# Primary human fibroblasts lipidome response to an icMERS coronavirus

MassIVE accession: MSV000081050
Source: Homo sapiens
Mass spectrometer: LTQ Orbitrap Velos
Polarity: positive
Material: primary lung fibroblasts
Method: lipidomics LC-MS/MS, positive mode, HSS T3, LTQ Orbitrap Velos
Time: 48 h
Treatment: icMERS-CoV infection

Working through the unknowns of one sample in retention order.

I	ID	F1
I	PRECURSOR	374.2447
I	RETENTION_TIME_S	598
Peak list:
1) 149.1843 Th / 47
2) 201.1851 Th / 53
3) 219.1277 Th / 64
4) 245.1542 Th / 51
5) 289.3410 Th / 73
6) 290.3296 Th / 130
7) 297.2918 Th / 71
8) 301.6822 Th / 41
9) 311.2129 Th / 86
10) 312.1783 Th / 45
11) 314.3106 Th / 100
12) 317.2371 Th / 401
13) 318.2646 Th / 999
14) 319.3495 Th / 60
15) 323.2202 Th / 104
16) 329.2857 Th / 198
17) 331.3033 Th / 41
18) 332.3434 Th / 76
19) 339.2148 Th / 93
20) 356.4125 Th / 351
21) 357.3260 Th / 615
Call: Ion formula probably C21H32N3O3+. This ion alone may not settle the call. Some main peaks are unassigned, so the spectrum may be mixed.

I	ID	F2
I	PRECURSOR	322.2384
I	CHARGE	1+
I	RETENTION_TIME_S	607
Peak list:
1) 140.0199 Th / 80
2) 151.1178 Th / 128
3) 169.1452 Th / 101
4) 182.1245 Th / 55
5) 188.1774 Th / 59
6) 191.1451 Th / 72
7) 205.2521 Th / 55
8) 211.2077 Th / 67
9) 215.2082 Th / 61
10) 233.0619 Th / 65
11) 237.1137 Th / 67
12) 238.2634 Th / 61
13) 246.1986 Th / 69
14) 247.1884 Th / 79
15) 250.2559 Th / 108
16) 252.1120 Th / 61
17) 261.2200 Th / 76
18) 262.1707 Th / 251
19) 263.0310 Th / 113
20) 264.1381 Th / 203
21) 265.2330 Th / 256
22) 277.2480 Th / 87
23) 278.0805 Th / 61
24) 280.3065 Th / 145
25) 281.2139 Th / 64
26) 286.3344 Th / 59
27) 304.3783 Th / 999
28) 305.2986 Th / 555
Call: Ion formula probably C19H32NO3+. Some main peaks are unassigned, so the spectrum may be mixed.

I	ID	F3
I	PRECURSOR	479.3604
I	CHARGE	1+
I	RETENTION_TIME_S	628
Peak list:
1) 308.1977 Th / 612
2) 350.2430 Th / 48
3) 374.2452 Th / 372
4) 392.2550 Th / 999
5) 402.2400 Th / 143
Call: Candidate ion formulas, none certain: C26H47N4O4+ (73% of fragment height).
